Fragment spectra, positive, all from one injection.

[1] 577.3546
505.334/27(C24H50NaO9+ loss of C3H4O2) 506.337/6 577.352/100(precursor)
-> [M+Na]+ of C27H54O11; best candidate, uncertain: CCCCCCCCOCCOCCOCCOCCOCCOCCOCCOCCOCCC(=O)O. Estimated probability 0.51. tR 7.8 min.
Possible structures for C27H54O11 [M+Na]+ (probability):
CCCCCCCCOCCOCCOCCOCCOCCOCCOCCOCCOCCC(=O)O (0.51)
something else (0.49)

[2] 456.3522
59.049/56(C3H7O+) 73.064/100(C4H9O+) 83.085/5(C6H11+) 87.080/22(C5H11O+) 89.059/15(C4H9O2+)
99.080/3 101.059/10(C5H9O2+) 101.096/21(C6H13O+) 103.075/67(C5H11O2+) 115.074/3
117.091/34(C6H13O2+) 131.106/64(C7H15O2+) 145.122/14(C8H17O2+) 147.101/15(C7H15O3+) 159.138/8(C9H19O2+)
161.117/18(C8H17O3+) 175.132/5(C9H19O3+) 175.148/3 183.928/3 189.147/5(C10H21O3+)
205.143/7(C10H21O4+) 219.158/5(C11H23O4+)
-> Tentative composition C22H50NO8+. Estimated probability 0.51. tR 7.9 min.

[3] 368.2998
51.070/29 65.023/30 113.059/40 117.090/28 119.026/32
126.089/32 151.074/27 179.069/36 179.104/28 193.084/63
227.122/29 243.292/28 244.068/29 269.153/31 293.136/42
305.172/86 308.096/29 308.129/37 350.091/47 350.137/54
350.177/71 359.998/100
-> Fragments with one fitting formula: 117.090 C6H13O2+, 113.059 C6H9O2+. tR 7.9 min.

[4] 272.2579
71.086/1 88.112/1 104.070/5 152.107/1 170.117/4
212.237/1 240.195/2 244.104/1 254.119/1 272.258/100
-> C16H34NO2+; most likely C16H33NO2 as [M+H]+. No structure assigned. tR 8.0 min.

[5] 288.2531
70.065/4 88.075/100(C4H10NO+) 89.079/4 106.086/27(C4H12NO2+) 227.200/74(C14H27O2+ loss of C2H7NO)
228.204/10 288.253/41(precursor)
-> Tentatively Lauryl diethanolamide, CCCCCCCCCCCC(=O)N(CCO)CCO or a related isomer (C16H33NO3, [M+H]+). Estimated probability 0.61. tR 8.1 min.
Possible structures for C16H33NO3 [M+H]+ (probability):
Lauryl diethanolamide, CCCCCCCCCCCC(=O)N(CCO)CCO (0.61)
2-(2-hydroxyethylamino)ethyl dodecanoate, CCCCCCCCCCCC(=O)OCCNCCO (0.06)
something else (0.33)

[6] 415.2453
55.055/6(C4H7+) 57.070/10(C4H9+) 71.049/9(C4H7O+) 73.064/5(C4H9O+) 81.070/7(C6H9+)
83.085/18(C6H11+) 98.984/16(H4O4P+) 101.096/29(C6H13O+) 117.091/5(C6H13O2+) 125.000/13(C2H6O4P+)
125.096/5(C8H13O+) 143.010/93(C2H8O5P+) 155.009/8(C3H8O5P+) 187.037/7(C4H12O6P+) 197.057/22(C6H14O5P+)
199.073/100(C6H16O5P+) 225.089/6 243.099/94(C8H20O6P+) 297.146/29(C12H26O6P+) 299.161/15(C12H28O6P+)
315.157/5(C12H28O7P+) 343.188/6
-> C18H40O8P+; most likely C18H39O8P as [M+H]+. No structure assigned. Class: Organic phosphoric acids and derivatives. Estimated probability 0.97. tR 8.1 min.
Possible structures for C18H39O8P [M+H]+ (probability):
bis(2-butoxyethyl) 2-(3-hydroxybutoxy)ethyl phosphate, CCCCOCCOP(=O)(OCCOCCCC)OCCOCCC(C)O (0.30)
bis(2-butoxyethyl) 2-(2-hydroxybutoxy)ethyl phosphate, CCCCOCCOP(=O)(OCCOCCCC)OCCOCC(O)CC (in silico) (0.06)
bis(2-butoxyethyl) 2-(4-hydroxybutoxy)ethyl phosphate, CCCCOCCOP(=O)(OCCOCCCC)OCCOCCCCO (0.05)
bis(2-butoxyethyl) 2-(1-hydroxybutoxy)ethyl phosphate, CCCCOCCOP(=O)(OCCOCCCC)OCCOC(O)CCC (0.05)
something else (0.54)

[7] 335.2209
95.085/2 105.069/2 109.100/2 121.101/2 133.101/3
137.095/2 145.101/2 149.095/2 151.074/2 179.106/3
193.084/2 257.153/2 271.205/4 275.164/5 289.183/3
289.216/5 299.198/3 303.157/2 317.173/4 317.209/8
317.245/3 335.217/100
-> Precursor loses H2O to 317.209, 2 H2O to 299.198, CH2O2 to 289.216, CH2O2 + H2O to 271.205. Fragments with one fitting formula: 145.101 C11H13+, 137.095 C9H13O+, 133.101 C10H13+, 121.101 C9H13+, 95.085 C7H11+. tR 8.3 min.

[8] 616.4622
57.034/4(C3H5O+) 59.047/14 59.050/48(C3H7O+) 87.044/4 89.059/7(C4H9O2+)
99.080/5(C6H11O+) 101.096/3 115.075/9(C6H11O2+) 117.091/100(C6H13O2+) 133.085/7(C6H13O3+)
135.102/3 145.086/2 175.132/27(C9H19O3+) 177.113/2 233.175/6(C12H25O4+)
-> [M+NH4]+ of C30H62O11; best candidate, uncertain: PPG (10), CC(O)COC(C)COC(C)COC(C)COC(C)COC(C)COC(C)COC(C)COC(C)COC(C)CO. Estimated probability 0.65. tR 8.3 min.
Possible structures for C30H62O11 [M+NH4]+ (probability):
PPG (10), CC(O)COC(C)COC(C)COC(C)COC(C)COC(C)COC(C)COC(C)COC(C)COC(C)CO (0.65)
CC(O)COC(C)COC(C)COC(C)COC(C)COCC(C)OCC(C)OCC(C)OCC(C)OCC(C)O (0.07)
something else (0.28)

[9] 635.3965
443.261/1 563.375/24(C27H56NaO10+ loss of C3H4O2) 564.378/13 565.379/1 635.396/100(precursor)
-> C30H60NaO12+; most likely C30H60O12 as [M+Na]+. No structure assigned. Another ion of the same compound would help confirm this. Estimated probability 0.89. tR 8.4 min.

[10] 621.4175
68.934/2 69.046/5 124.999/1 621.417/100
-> The ion is C30H62NaO11+. Another ion of the same compound would help confirm this. tR 8.5 min.

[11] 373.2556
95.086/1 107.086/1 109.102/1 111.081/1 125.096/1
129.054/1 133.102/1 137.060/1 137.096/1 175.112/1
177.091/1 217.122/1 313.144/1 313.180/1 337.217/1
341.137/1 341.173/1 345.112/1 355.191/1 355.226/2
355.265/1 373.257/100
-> The ion is C18H38NaO6+. Another ion of the same compound would help confirm this. tR 8.6 min.

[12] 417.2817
69.069/1 95.084/1 107.084/1 109.100/1 115.074/1
119.084/1 121.100/1 123.116/1(C9H15+) 147.116/1 149.095/1
149.130/1 161.131/1 165.090/1 203.106/1 255.210/6
273.221/17(C19H29O+) 399.257/1 408.001/1 417.282/100(precursor)
-> C20H42NaO7+; most likely C20H42O7 as [M+Na]+. No structure assigned. Another ion of the same compound would help confirm this. Estimated probability 0.88. tR 8.6 min.

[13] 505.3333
99.044/1(C5H7O2+) 149.095/1(C10H13O+) 505.335/100(precursor)
-> [M+Na]+ of C24H50O9; best candidate, uncertain: CCCCCCCCOCCOCCOCCOCCOCCOCCOCCOCCO. Another ion of the same compound would help confirm this. Estimated probability 0.59. tR 8.6 min.

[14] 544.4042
57.070/6(C4H9+) 66.983/3 71.085/29(C5H11+) 73.065/5(C4H9O+) 84.984/3
87.044/5(C4H7O2+) 89.059/100(C4H9O2+) 107.070/10(C4H11O3+) 113.132/8(C8H17+) 117.091/8(C6H13O2+)
123.964/3 131.069/5(C6H11O3+) 133.086/80(C6H13O3+) 135.101/3 139.015/8
177.112/24(C8H17O4+) 201.184/6(C12H25O2+) 216.980/3 384.747/3 462.237/10
464.251/9 481.878/3
-> [M+NH4]+ of C26H54O10; best candidate, uncertain: CCCCCCCCOCCOCCOCCOCCOCCOCCOCCOCCOCCO. Estimated probability 0.55. tR 8.7 min.
Possible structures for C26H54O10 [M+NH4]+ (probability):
CCCCCCCCOCCOCCOCCOCCOCCOCCOCCOCCOCCO (0.55)
CCCCC(CC)COCCOCCOCCOCCOCCOCCOCCOCCOCCO (0.07)
something else (0.38)

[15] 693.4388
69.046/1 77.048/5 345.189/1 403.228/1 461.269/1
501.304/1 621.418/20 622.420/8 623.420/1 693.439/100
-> Tentative composition C33H66NaO13+. Estimated probability 0.66. tR 8.7 min.
Possible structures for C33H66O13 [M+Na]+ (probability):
CCCCCCCCCCOCCOCCOCCOCCOCCOCCOCCOCCOCCOCCOCCC(=O)O (0.10)
CC(O)COC(C)COC(C)COC(C)COC(C)COC(C)COC(C)COC(C)COC(C)COC(C)COCCC(=O)O (0.06)
something else (0.84)

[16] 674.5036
59.050/61(C3H7O+) 60.003/4 117.091/100(C6H13O2+) 120.905/5 124.002/6
137.007/5(C3H5O6+) 155.995/5 175.133/27(C9H19O3+) 201.003/6(C7H5O7+) 233.174/10(C12H25O4+)
260.115/5 376.669/5 580.648/7 664.005/5
-> Likely PPG (11), CC(O)COC(C)COC(C)COC(C)COC(C)COC(C)COC(C)COC(C)COC(C)COC(C)COC(C)CO (C33H68O12, [M+NH4]+). Estimated probability 0.90. tR 8.8 min.
Possible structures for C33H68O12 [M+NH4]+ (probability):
PPG (11), CC(O)COC(C)COC(C)COC(C)COC(C)COC(C)COC(C)COC(C)COC(C)COC(C)COC(C)CO (0.90)
something else (0.10)

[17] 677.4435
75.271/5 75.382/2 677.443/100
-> The ion is C33H66NaO12+. Another ion of the same compound would help confirm this. tR 8.9 min.

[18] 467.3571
59.047/20 59.050/100(C3H7O+) 74.097/11 81.070/11(C6H9+) 83.085/17(C6H11+)
95.085/16(C7H11+) 101.096/22(C6H13O+) 109.101/25(C8H13+) 117.091/80(C6H13O2+) 121.101/16(C9H13+)
123.116/16(C9H15+) 135.080/14(C9H11O+) 137.059/15(C8H9O2+) 137.097/14(C9H13O+) 153.053/10(C8H9O3+)
153.091/11(C9H13O2+) 163.111/10(C11H15O+) 189.112/10(C9H17O4+) 217.159/10(C15H21O+) 387.466/14
449.220/10 455.998/20
-> Tentative composition C24H51O8+. Another ion of the same compound would help confirm this. Estimated probability 0.86. tR 9.0 min.

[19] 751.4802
55.083/1 72.933/1 127.122/1(C7H15N2+) 184.119/1 185.240/1
229.040/1 311.181/1 327.187/1 334.834/1 345.187/1
361.145/1 361.716/1 443.259/1 554.345/1 623.788/1
645.366/1 679.458/17(C41H64N2O4P+ loss of C3H4O2) 680.355/1 680.461/8 751.479/100(precursor)
-> The ion is C44H68N2O6P+. This scan alone may not settle the call. Estimated probability 0.93. tR 9.0 min.

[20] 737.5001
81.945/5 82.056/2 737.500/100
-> The ion is C36H74NaO13+. Another ion of the same compound would help confirm this. tR 9.0 min.

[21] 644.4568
59.050/5(C3H7O+) 73.064/41(C4H9O+) 87.044/9(C4H7O2+) 101.059/4(C5H9O2+) 115.075/3
117.090/5(C6H13O2+) 131.070/10(C6H11O3+) 145.086/100(C7H13O3+) 203.128/3 342.075/2
-> C31H66NO12+; most likely C31H62O12 as [M+NH4]+. No structure assigned. Estimated probability 0.72. tR 9.2 min.

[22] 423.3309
59.050/51(C3H7O+) 71.086/30(C5H11+) 81.070/13(C6H9+) 85.101/50(C6H13+) 89.059/100(C4H9O2+)
95.086/25(C7H11+) 106.086/13 107.085/12(C8H11+) 109.101/22(C8H13+) 115.112/22(C7H15O+)
117.091/26(C6H13O2+) 121.101/14(C9H13+) 123.117/21(C9H15+) 133.086/78(C6H13O3+) 133.101/12(C10H13+)
135.117/13(C10H15+) 147.117/16(C11H15+) 149.132/18(C11H17+) 173.154/26(C10H21O2+) 177.090/13(C11H13O2+)
177.112/19(C8H17O4+) 249.164/13
-> C22H47O7+; most likely C22H46O7 as [M+H]+. No structure assigned. Estimated probability 0.79. tR 9.2 min.
Possible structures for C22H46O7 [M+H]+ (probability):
CCCCCCCCCCOCCOCCOCCOCCOCCOCCO (0.29)
CCCCCCOCCOCCOCCOCCOCCOCCOCCCC (0.06)
something else (0.65)

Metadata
Source given for the study: environmental samples
Instrument: LTQ Orbitrap Elite
Study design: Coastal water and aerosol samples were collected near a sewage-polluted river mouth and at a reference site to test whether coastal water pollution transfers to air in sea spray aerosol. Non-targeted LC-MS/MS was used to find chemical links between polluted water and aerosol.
Sample: material: sea spray aerosol on filter
Study: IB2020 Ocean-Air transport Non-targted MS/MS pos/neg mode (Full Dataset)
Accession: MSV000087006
